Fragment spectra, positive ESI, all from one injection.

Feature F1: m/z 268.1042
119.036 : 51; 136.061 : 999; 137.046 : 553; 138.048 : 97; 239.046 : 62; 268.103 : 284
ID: [M+H]+ of C10H13N5O4, probably Adenosine, Nc1ncnc2c1ncn2C1OC(CO)C(O)C1O. Class: Purine nucleosides. Confidence 0.82. Eluted at 32 s.
Possible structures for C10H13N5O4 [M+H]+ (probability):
  Adenosine, Nc1ncnc2c1ncn2C1OC(CO)C(O)C1O: 0.82
  not listed: 0.18
Annotated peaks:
  119.036: C5H3N4+
  136.061: C5H6N5+ protonated adenine
  137.046: C5H5N4O+
  268.103: C10H14N5O4+ precursor

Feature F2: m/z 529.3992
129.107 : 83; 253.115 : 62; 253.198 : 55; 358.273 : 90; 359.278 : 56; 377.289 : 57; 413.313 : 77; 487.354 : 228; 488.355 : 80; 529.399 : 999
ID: [M]+ of C32H53N2O4; best candidate, uncertain: Rocuronium, C=CC[N+]1(C2CC3C4CCC5CC(O)C(N6CCOCC6)CC5(C)C4CCC3(C)C2OC(C)=O)CCCC1. Confidence 0.55. Eluted at 239 s.
Possible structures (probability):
  Rocuronium, C=CC[N+]1(C2CC3C4CCC5CC(O)C(N6CCOCC6)CC5(C)C4CCC3(C)C2OC(C)=O)CCCC1 as [M]+: 0.55
  C=CC[N+]1(C2CC3C4CCC5CC(OC(C)=O)C(N6CCOCC6)CC5(C)C4CCC3(C)C2O)CCCC1 as [M]+: 0.11
  C=CC[N+]1(C2CC3C4CCC5CC(N6CCOCC6)C(O)CC5(C)C4CCC3(C)C2OC(C)=O)CCCC1 as [M]+: 0.07
  C=CC[N+]1(C2CC3(C)C(CCC4C3CCC3(C)C4CC(N4CCCC4)C3OC(C)=O)CC2O)CCOCC1 as [M]+: 0.06
  C=CCC1CCCN1C1CC2C3CCC4CC(O)C(N5CCOCC5)CC4(C)C3CCC2(C)C1OC(C)=O as [M+H]+: 0.04
  not listed: 0.17
Annotated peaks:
  253.198: C19H25+
  358.273: C23H36NO2+
  413.313: C26H41N2O2+
  487.354: C29H47N2O4+
  529.399: C32H53N2O4+ precursor

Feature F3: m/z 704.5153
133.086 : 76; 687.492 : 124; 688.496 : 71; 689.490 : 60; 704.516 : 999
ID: Likely formula C34H70O13 ([M+NH4]+, ion C34H74NO13+). A better scan would help confirm this. Confidence 0.91. Eluted at 472 s.
Possible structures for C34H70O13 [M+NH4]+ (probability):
  CCCCCCCCCCOCCOCCOCCOCCOCCOCCOCCOCCOCCOCCOCCOCCO: 0.48
  not listed: 0.52
Annotated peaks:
  133.086: C6H13O3+
  687.492: C34H71O13+
  704.516: C34H74NO13+ precursor

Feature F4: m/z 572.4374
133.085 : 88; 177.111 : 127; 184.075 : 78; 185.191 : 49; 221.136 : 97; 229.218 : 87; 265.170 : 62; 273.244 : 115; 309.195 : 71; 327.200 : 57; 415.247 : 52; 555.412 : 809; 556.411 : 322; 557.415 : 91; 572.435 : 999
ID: Ion formula probably C28H62NO10+. A better scan would help confirm this. Confidence 0.80. Eluted at 476 s.
Annotated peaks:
  133.085: C6H13O3+
  185.191: C12H25O+
  221.136: C10H21O5+
  229.218: C14H29O2+
  273.244: C16H33O3+
  327.200: C14H31O8+
  555.412: C28H59O10+
  556.411: C27H58NO10+
  572.435: C28H62NO10+ precursor

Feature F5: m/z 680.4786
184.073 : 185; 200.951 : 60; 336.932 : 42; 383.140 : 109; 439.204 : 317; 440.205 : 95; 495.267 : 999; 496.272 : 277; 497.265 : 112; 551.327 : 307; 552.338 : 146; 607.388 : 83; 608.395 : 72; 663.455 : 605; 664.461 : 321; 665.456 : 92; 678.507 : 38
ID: [M+NH4]+ of C42H63O4P, probably Tris(2,4-di-tert-butylphenyl)phosphate, CC(C)(C)c1ccc(OP(=O)(Oc2ccc(C(C)(C)C)cc2C(C)(C)C)Oc2ccc(C(C)(C)C)cc2C(C)(C)C)c(C(C)(C)C)c1. Confidence 0.83. Eluted at 778 s.
Possible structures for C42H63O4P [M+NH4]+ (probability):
  Tris(2,4-di-tert-butylphenyl)phosphate, CC(C)(C)c1ccc(OP(=O)(Oc2ccc(C(C)(C)C)cc2C(C)(C)C)Oc2ccc(C(C)(C)C)cc2C(C)(C)C)c(C(C)(C)C)c1: 0.83
  not listed: 0.17
Annotated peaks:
  383.140: C22H24O4P+
  439.204: C26H32O4P+
  495.267: C30H40O4P+
  551.327: C34H48O4P+
  607.388: C38H56O4P+
  663.455: C42H64O4P+

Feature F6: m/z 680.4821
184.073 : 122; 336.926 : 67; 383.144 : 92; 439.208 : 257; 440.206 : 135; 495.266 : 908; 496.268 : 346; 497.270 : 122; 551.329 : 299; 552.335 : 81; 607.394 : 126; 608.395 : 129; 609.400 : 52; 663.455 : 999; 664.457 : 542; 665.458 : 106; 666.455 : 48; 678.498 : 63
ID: [M+NH4]+ of C42H63O4P, probably Tris(2,4-di-tert-butylphenyl)phosphate, CC(C)(C)c1ccc(OP(=O)(Oc2ccc(C(C)(C)C)cc2C(C)(C)C)Oc2ccc(C(C)(C)C)cc2C(C)(C)C)c(C(C)(C)C)c1. Class: Organic phosphoric acids and derivatives. Confidence 0.78. Eluted at 779 s.
Possible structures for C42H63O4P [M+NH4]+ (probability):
  Tris(2,4-di-tert-butylphenyl)phosphate, CC(C)(C)c1ccc(OP(=O)(Oc2ccc(C(C)(C)C)cc2C(C)(C)C)Oc2ccc(C(C)(C)C)cc2C(C)(C)C)c(C(C)(C)C)c1: 0.78
  not listed: 0.22
Annotated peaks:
  383.144: C22H24O4P+
  439.208: C26H32O4P+
  495.266: C30H40O4P+
  551.329: C34H48O4P+
  607.394: C38H56O4P+
  663.455: C42H64O4P+

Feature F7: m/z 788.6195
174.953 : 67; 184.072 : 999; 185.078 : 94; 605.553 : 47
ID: Likely formula C44H86NO8P ([M+H]+, ion C44H87NO8P+). Confidence 0.82. Eluted at 930 s.
Annotated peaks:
  605.553: C39H73O4+

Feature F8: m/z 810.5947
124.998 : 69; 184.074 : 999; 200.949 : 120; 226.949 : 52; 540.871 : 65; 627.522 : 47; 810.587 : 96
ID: Likely formula C46H84NO8P ([M+H]+, ion C46H85NO8P+). Confidence 0.81. Eluted at 936 s.

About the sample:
Organism or sample type: Homo sapiens
Mass spectrometer: maXis
Study design: Explanted lungs from three cystic fibrosis patients were sectioned and the tissue pieces extracted for untargeted LC-MS/MS metabolomics. The aim was to map the chemical environments, including drugs and microbial metabolites, within and between lungs.
Extract: ethyl acetate:methanol:water 2:2:1
Clinical group: cystic fibrosis
Material: lung tissue
Dataset: Cystic Fibrosis Human lung tissue
